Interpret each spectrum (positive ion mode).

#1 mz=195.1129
strong (>30%): 89.0598 195.1123 [precursor]
medium (5-30%): 107.0703 133.0860
weak (<5%): 151.0962 153.1022 [C8H13N2O+ (loss of C2H2O)] 177.1008
Assignment: Likely formula C10H14N2O2 ([M+H]+, ion C10H15N2O2+). Confidence 0.80. tR 1.1 min.
Possible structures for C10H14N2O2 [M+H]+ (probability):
- O=C1C2CCCN2C(=O)C2CCCN12, p=0.11
- Laccarin, CC(O)=C1C(O)=NC2C1=NCCC2C, p=0.04
- none of these, p=0.85

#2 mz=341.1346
strong (>30%): 323.1239 [C15H19N2O6+ (loss of H2O)] 341.1356 [precursor]
medium (5-30%): 87.0442 [C4H7O2+] 111.0442 [C6H7O2+] 149.0599 [C9H9O2+] 154.0864 [C8H12NO2+] 234.1124 [C13H16NO3+] 277.1195 [C14H17N2O4+ (loss of CH2O2 + H2O)] 278.1031 [C14H16NO5+ (loss of CH5NO2)] 287.1032 [C15H15N2O4+ (loss of 3 H2O)] 295.0906 295.1293 [C14H19N2O5+ (loss of CH2O2)] 296.1159 305.1133 [C15H17N2O5+ (loss of 2 H2O)] 306.0996 323.0870 324.1110
weak (<5%): 81.0337 [C5H5O+] 83.0494 [C5H7O+] 85.0288 [C4H5O2+] 95.0493 [C6H7O+] 97.0285 [C5H5O2+] 99.0438 [C5H7O2+] 109.0650 [C7H9O+] 110.0602 [C6H8NO+] 119.0860 [C9H11+] 145.1010 [C11H13+] 152.0709 [C8H10NO2+] 153.1026 [C8H13N2O+] 159.0802 [C11H11O+] 163.0756 [C10H11O2+] 231.1021 [C14H15O3+] 260.0905 267.0979 [C12H15N2O5+ (loss of C3H6O2)] 279.1340 [C14H19N2O4+ (loss of CH2O3)] 323.1637
Assignment: Likely formula C15H20N2O7 ([M+H]+, ion C15H21N2O7+). Class: Carboxylic acids and derivatives. Confidence 0.85. tR 1.2 min.

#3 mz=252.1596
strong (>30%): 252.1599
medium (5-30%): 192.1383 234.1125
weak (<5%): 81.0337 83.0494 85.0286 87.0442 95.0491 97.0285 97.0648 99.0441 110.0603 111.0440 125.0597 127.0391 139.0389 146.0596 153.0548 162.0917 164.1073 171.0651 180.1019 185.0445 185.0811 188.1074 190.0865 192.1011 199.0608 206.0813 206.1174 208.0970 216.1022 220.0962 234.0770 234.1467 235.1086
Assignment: Tentative composition C14H22NO3+. tR 1.2 min.

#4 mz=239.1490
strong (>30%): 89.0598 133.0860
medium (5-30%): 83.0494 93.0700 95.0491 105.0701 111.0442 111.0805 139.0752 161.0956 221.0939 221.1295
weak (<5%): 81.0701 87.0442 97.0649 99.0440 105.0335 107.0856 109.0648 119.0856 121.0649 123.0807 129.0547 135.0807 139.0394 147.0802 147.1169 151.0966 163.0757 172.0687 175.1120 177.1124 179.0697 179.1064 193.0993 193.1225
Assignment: Candidate ion formulas, none certain: C10H23O6+ 0.47. By mass alone: 133.0860 C6H13O3+, 89.0598 C4H9O2+. Often a marker: 133.0860 (polyethylene glycol unit), 89.0598 (polyethylene glycol unit); isomers are possible. tR 1.2 min.

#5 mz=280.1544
strong (>30%): 280.1553 [precursor]
medium (5-30%): 262.1057
weak (<5%): 81.0701 [C6H9+] 83.0494 [C5H7O+] 85.0284 [C4H5O2+] 95.0493 [C6H7O+] 95.0856 [C7H11+] 97.0285 [C5H5O2+] 99.0440 [C5H7O2+] 100.0758 [C5H10NO+] 107.0858 [C8H11+] 110.0603 [C6H8NO+] 111.0441 [C6H7O2+] 113.0598 [C6H9O2+] 139.0393 [C7H7O3+] 153.0549 [C8H9O3+] 170.0815 [C8H12NO3+] 176.1074 [C11H14NO+] 190.0865 [C11H12NO2+ (loss of C4H10O2)] 202.0870 [C12H12NO2+ (loss of C3H10O2)] 206.0819 [C11H12NO3+ (loss of C4H10O)] 216.1026 [C13H14NO2+ (loss of C2H8O2)] 217.1241 218.1176 [C13H16NO2+ (loss of C2H6O2)] 220.0971 [C12H14NO3+ (loss of C3H8O)] 220.1335 [C13H18NO2+ (loss of C2H4O2)] 230.1017 234.1121 [C13H16NO3+ (loss of C2H6O)] 234.1502 235.1069 244.0971 244.1353 248.0923 262.0681 262.1449 [C15H20NO3+ (loss of H2O)] 263.1030
Assignment: Tentative composition C15H22NO4+. Confidence 0.85. tR 1.2 min.

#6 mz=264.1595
strong (>30%): 264.1596 [precursor]
medium (5-30%): 144.0656 [C6H10NO3+]
weak (<5%): 83.0495 [C5H7O+] 84.0445 [C4H6NO+] 86.0603 [C4H8NO+] 95.0493 [C6H7O+] 98.0602 [C5H8NO+] 101.0599 [C5H9O2+] 110.0600 [C6H8NO+] 111.0441 [C6H7O2+] 114.0548 [C5H8NO2+] 126.0550 [C6H8NO2+] 127.0390 [C6H7O3+] 128.0706 [C6H10NO2+] 169.0497 170.0817 [C8H12NO3+ (loss of C7H10)] 190.0713 200.1073 [C13H14NO+ (loss of C2H8O2)] 202.1229 [C13H16NO+ (loss of C2H6O2)] 204.1019 [C12H14NO2+ (loss of C3H8O)] 211.0601 211.0962 214.1071 218.0813 218.1175 [C13H16NO2+ (loss of C2H6O)] 220.1336 [C13H18NO2+ (loss of C2H4O)] 229.0710 232.1161 236.0929 246.1125 246.1507
Assignment: Tentative composition C15H22NO3+. Confidence 0.76. tR 1.3 min.

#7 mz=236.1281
strong (>30%): 236.1285 [precursor]
medium (5-30%): 218.1176 [C13H16NO2+ (loss of H2O)]
weak (<5%): 83.0494 [C5H7O+] 84.0445 [C4H6NO+] 95.0493 [C6H7O+] 97.0288 [C5H5O2+] 99.0441 [C5H7O2+] 101.0600 [C5H9O2+] 111.0441 [C6H7O2+] 113.0599 [C6H9O2+] 126.0549 [C6H8NO2+] 127.0394 [C6H7O3+] 129.0547 [C6H9O3+] 138.0553 [C7H8NO2+ (loss of C6H10O)] 141.0550 [C7H9O3+ (loss of C6H9N)] 154.0864 [C8H12NO2+ (loss of C5H6O)] 158.0600 [C10H8NO+ (loss of C3H10O2)] 159.0655 162.0909 [C10H12NO+ (loss of C3H6O2)] 168.0661 [C8H10NO3+ (loss of C5H8)] 169.0496 175.0872 176.0710 [C10H10NO2+ (loss of C3H8O)] 176.1059 178.0869 [C10H12NO2+ (loss of C3H6O)] 183.0654 186.0762 190.0855 [C11H12NO2+ (loss of C2H6O)] 190.1223 [C12H16NO+ (loss of CH2O2)] 192.1016 [C11H14NO2+ (loss of C2H4O)] 200.1068 [C13H14NO+ (loss of 2 H2O)] 201.0754 204.0859 208.0974 [C11H14NO3+ (loss of C2H4)] 218.0825 218.1544
Assignment: Likely formula C13H17NO3 ([M+H]+, ion C13H18NO3+). Confidence 0.86. tR 1.3 min.

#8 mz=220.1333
strong (>30%): 220.1333 [precursor]
medium (5-30%): 84.0445 [C4H6NO+] 110.0602 [C6H8NO+] 111.0442 [C6H7O2+] 126.0550 [C6H8NO2+ (loss of C7H10)] 128.0706 [C6H10NO2+ (loss of C7H8)] 170.0812 188.0919 202.1230 [C13H16NO+ (loss of H2O)]
weak (<5%): 82.0654 [C5H8N+] 83.0493 [C5H7O+] 85.0284 [C4H5O2+] 86.0602 [C4H8NO+] 97.0284 [C5H5O2+] 98.0601 [C5H8NO+] 99.0442 [C5H7O2+] 100.0757 [C5H10NO+] 114.0551 [C5H8NO2+] 114.0915 [C6H12NO+] 124.0757 [C7H10NO+ (loss of C6H8O)] 125.0595 [C7H9O2+ (loss of C6H9N)] 129.0544 132.1022 [C6H14NO2+ (loss of C7H4)] 138.0548 [C7H8NO2+ (loss of C6H10)] 142.0862 [C7H12NO2+ (loss of C6H6)] 143.0703 146.0812 152.0708 [C8H10NO2+ (loss of C5H8)] 160.0968 174.0915 [C11H12NO+ (loss of C2H6O)] 174.1272 [C12H16N+ (loss of CH2O2)] 178.1227 185.0806 192.1019 [C11H14NO2+ (loss of C2H4)] 202.0862 202.1064
Assignment: Likely formula C13H17NO2 ([M+H]+, ion C13H18NO2+). Confidence 0.80. tR 1.3 min.

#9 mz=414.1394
strong (>30%): 100.0759 333.0981 [C17H17O7+ (loss of CH7NO3)] 351.1090 [C17H19O8+ (loss of CH5NO2)] 361.0925 [C18H17O8+ (loss of 2 H2O + NH3)] 379.1048 397.1141 [C18H21O10+ (loss of NH3)]
medium (5-30%): 83.0493 [C5H7O+] 85.0286 [C4H5O2+] 87.0440 [C4H7O2+] 95.0490 [C6H7O+] 97.0285 [C5H5O2+] 99.0442 [C5H7O2+] 101.0598 [C5H9O2+] 111.0441 [C6H7O2+] 143.0706 [C7H11O3+] 159.0656 [C7H11O4+] 201.0911 [C13H13O2+] 243.1018 [C15H15O3+] 254.1231 259.0969 [C15H15O4+] 271.0968 [C16H15O4+] 287.0921 [C16H15O5+] 297.0760 [C17H13O5+] 305.1045 315.0865 [C17H15O6+ (loss of CH9NO4)] 315.1235 333.1344 343.0814 [C18H15O7+ (loss of H9NO3)] 343.1184 361.1306 378.1224 379.0641 379.1384 396.0905 396.1331 414.1349 [precursor]
Assignment: Composition C18H24NO10+; not identified further. Confidence 1.00. tR 1.3 min.

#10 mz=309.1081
strong (>30%): 291.0980 [C14H15N2O5+ (loss of H2O)] 309.1087 [precursor]
medium (5-30%): 144.0657 [C6H10NO3+] 255.0771 [C14H11N2O3+ (loss of 3 H2O)] 263.1036 [C13H15N2O4+ (loss of CH2O2)] 273.0872 [C14H13N2O4+ (loss of 2 H2O)] 291.1339 292.1204
weak (<5%): 85.0286 [C4H5O2+] 87.0443 [C4H7O2+] 95.0493 [C6H7O+] 97.0285 [C5H5O2+] 99.0440 [C5H7O2+] 109.0651 [C7H9O+] 110.0601 [C6H8NO+] 111.0442 [C6H7O2+] 126.0550 [C6H8NO2+] 137.0597 [C8H9O2+] 143.0858 [C11H11+] 145.1014 [C11H13+] 159.0807 [C11H11O+] 189.0906 [C12H13O2+] 190.0713 [C7H12NO5+] 219.1134 [C12H15N2O2+ (loss of C2H2O4)] 220.0968 [C12H14NO3+ (loss of C2H3NO3)] 245.0921 [C13H13N2O3+ (loss of CH2O2 + H2O)] 246.0762 [C13H12NO4+ (loss of CH5NO2)] 247.1075 [C13H15N2O3+ (loss of CH2O3)] 247.1445 249.0870 [C12H13N2O4+ (loss of C2H4O2)] 263.1386 265.1188 [C13H17N2O4+ (loss of CO2)] 273.1210 274.0714 [C14H12NO5+ (loss of H2O + NH3)] 277.0822 [C13H13N2O5+ (loss of CH4O)] 292.0820 [C14H14NO6+ (loss of NH3)]
Assignment: Likely formula C14H16N2O6 ([M+H]+, ion C14H17N2O6+). Confidence 0.86. tR 1.4 min.

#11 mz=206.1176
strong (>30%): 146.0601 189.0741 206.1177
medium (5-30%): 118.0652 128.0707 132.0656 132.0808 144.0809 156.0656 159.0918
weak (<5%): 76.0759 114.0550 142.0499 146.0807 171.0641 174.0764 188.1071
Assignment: Tentative composition C12H16NO2+. tR 1.4 min.

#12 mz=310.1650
strong (>30%): 310.1657 [precursor]
medium (5-30%): 292.1197
weak (<5%): 83.0494 [C5H7O+] 85.0286 [C4H5O2+] 87.0442 [C4H7O2+] 97.0287 [C5H5O2+] 98.0600 [C5H8NO+] 99.0441 [C5H7O2+] 100.0757 [C5H10NO+] 101.0599 [C5H9O2+] 110.0601 [C6H8NO+] 111.0442 [C6H7O2+] 113.0600 [C6H9O2+] 127.0390 [C6H7O3+] 129.0544 [C6H9O3+] 131.0856 [C10H11+] 143.0338 [C6H7O4+] 145.1014 [C11H13+] 148.0756 [C9H10NO+] 154.0862 [C8H12NO2+] 177.0905 [C11H13O2+] 218.0814 232.0972 [C13H14NO3+ (loss of C3H10O2)] 246.1124 [C14H16NO3+ (loss of C2H8O2)] 247.1339 [C15H19O3+ (loss of CH5NO2)] 250.1094 264.0866 264.1255 265.1183 274.0906 275.1293 292.1573 292.1923 293.1120 293.1424 293.1762
Assignment: Tentative composition C16H24NO5+. Confidence 0.57. tR 1.4 min.

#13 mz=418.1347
strong (>30%): 111.0441 [C6H7O2+] 129.0547 [C6H9O3+] 147.0653 [C6H11O4+] 201.1120 [C10H17O4+] 319.0814 [C16H15O7+ (loss of CH9NO4)] 337.0921 [C16H17O8+ (loss of CH7NO3)] 365.0866 [C17H17O9+ (loss of 2 H2O + NH3)] 383.0947 401.2174
medium (5-30%): 83.0493 [C5H7O+] 100.0759 101.0597 [C5H9O2+] 183.1020 [C10H15O3+] 189.0914 [C12H13O2+] 201.0915 [C13H13O2+] 217.0859 [C13H13O3+] 245.0823 247.0977 [C14H15O4+] 249.0763 [C13H13O5+] 255.1011 [C16H15O3+] 273.0808 [C8H17O10+] 273.1107 275.0922 [C15H15O5+] 291.0866 [C15H15O6+] 301.0705 [C16H13O6+] 301.1077 309.0976 [C15H17O7+] 319.1180 329.1591 337.1295 347.0780 347.1124 355.1027 [C16H19O9+ (loss of CH5NO2)] 365.1241 383.1356 401.1024
Assignment: Tentative composition C17H24NO11+. Confidence 0.90. tR 1.5 min.

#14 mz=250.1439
strong (>30%): 250.1451 [precursor]
medium (5-30%): 232.0970 232.1344 [C14H18NO2+ (loss of H2O)]
weak (<5%): 83.0495 [C5H7O+] 84.0450 [C4H6NO+] 86.0604 [C4H8NO+] 87.0557 95.0495 [C6H7O+] 98.0603 [C5H8NO+] 99.0443 [C5H7O2+] 105.0701 [C8H9+] 110.0603 [C6H8NO+] 111.0443 [C6H7O2+] 113.0596 [C6H9O2+] 126.0548 [C6H8NO2+] 132.0661 [C5H10NO3+] 138.0551 [C7H8NO2+] 140.0707 [C7H10NO2+] 141.0549 [C7H9O3+] 150.0555 [C8H8NO2+] 154.0865 [C8H12NO2+ (loss of C6H8O)] 156.0663 [C7H10NO3+ (loss of C7H10)] 162.0923 [C10H12NO+ (loss of C4H8O2)] 168.0662 [C8H10NO3+ (loss of C6H10)] 176.1078 [C11H14NO+ (loss of C3H6O2)] 182.0817 [C9H12NO3+ (loss of C5H8)] 186.0925 [C12H12NO+ (loss of C2H8O2)] 188.1075 [C12H14NO+ (loss of C2H6O2)] 190.0862 [C11H12NO2+ (loss of C3H8O)] 190.1217 200.0925 204.1023 [C12H14NO2+ (loss of C2H6O)] 204.1378 [C13H18NO+ (loss of CH2O2)] 206.1174 [C12H16NO2+ (loss of C2H4O)] 218.1030 232.0614
Assignment: Composition C14H20NO3+; not identified further. Confidence 0.98. tR 1.5 min.

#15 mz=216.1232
strong (>30%): 117.1023 216.1232 [precursor]
medium (5-30%): 83.0493 [C5H7O+] 95.0492 [C6H7O+] 97.0649 [C6H9O+] 98.0602 [C5H8NO+] 99.0442 [C5H7O2+] 100.0757 [C5H10NO+] 102.0550 [C4H8NO2+] 110.0603 [C6H8NO+] 111.0442 [C6H7O2+] 112.0758 [C6H10NO+] 114.0912 [C6H12NO+] 123.0805 [C8H11O+ (loss of C2H7NO3)] 124.0759 [C7H10NO+ (loss of C3H8O3)] 125.0599 [C7H9O2+ (loss of C3H9NO2)] 128.0703 [C6H10NO2+ (loss of C4H8O2)] 130.0864 [C6H12NO2+ (loss of C4H6O2)] 138.0914 [C8H12NO+ (loss of C2H6O3)] 139.0755 [C8H11O2+ (loss of C2H7NO2)] 140.1071 [C8H14NO+ (loss of C2H4O3)] 141.0914 [C8H13O2+ (loss of C2H5NO2)] 142.0862 [C7H12NO2+ (loss of C3H6O2)] 152.0706 [C8H10NO2+ (loss of C2H8O2)] 154.1230 [C9H16NO+ (loss of CH2O3)] 156.0658 [C7H10NO3+ (loss of C3H8O)] 156.1020 [C8H14NO2+ (loss of C2H4O2)] 157.0863 [C8H13O3+ (loss of C2H5NO)] 166.0859 [C9H12NO2+ (loss of CH6O2)] 170.0812 [C8H12NO3+ (loss of C2H6O)] 180.1016 [C10H14NO2+ (loss of 2 H2O)] 184.0972 [C9H14NO3+ (loss of CH4O)] 198.0762 198.1125 [C10H16NO3+ (loss of H2O)] 198.1485 199.0971 [C10H15O4+ (loss of NH3)]
Assignment: Likely formula C10H17NO4 ([M+H]+, ion C10H18NO4+). Confidence 0.71. tR 1.5 min.

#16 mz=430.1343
strong (>30%): 100.0757 303.0871 [C16H15O6+] 331.0812 [C17H15O7+ (loss of CH9NO4)] 331.1180 349.0924 [C17H17O8+ (loss of CH7NO3)] 359.1137 367.1039 [C17H19O9+ (loss of CH5NO2)] 377.0824 377.1324 [C15H23NO10+•] 395.0941 395.1372 413.1056
medium (5-30%): 85.0287 [C4H5O2+] 87.0440 [C4H7O2+] 97.0284 [C5H5O2+] 99.0442 [C5H7O2+] 111.0443 [C6H7O2+] 127.0393 [C6H7O3+] 159.0654 [C7H11O4+] 215.0704 [C13H11O3+] 229.0866 [C14H13O3+] 241.0866 [C15H13O3+] 243.1015 [C15H15O3+] 257.0810 [C15H13O4+] 261.0755 [C14H13O5+] 275.0923 [C15H15O5+] 285.0764 [C16H13O5+] 285.1127 [C17H17O4+] 287.0915 [C16H15O5+] 303.1228 [C17H19O5+] 313.0712 [C17H13O6+] 313.1078 321.0991 349.1289 359.0753 [C18H15O8+ (loss of H9NO3)] 412.1232 [C18H22NO10+ (loss of H2O)]
Assignment: Composition C18H24NO11+; not identified further. Confidence 0.99. tR 1.5 min.

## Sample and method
Source given for the study: environmental samples
Instrument: Q Exactive
Study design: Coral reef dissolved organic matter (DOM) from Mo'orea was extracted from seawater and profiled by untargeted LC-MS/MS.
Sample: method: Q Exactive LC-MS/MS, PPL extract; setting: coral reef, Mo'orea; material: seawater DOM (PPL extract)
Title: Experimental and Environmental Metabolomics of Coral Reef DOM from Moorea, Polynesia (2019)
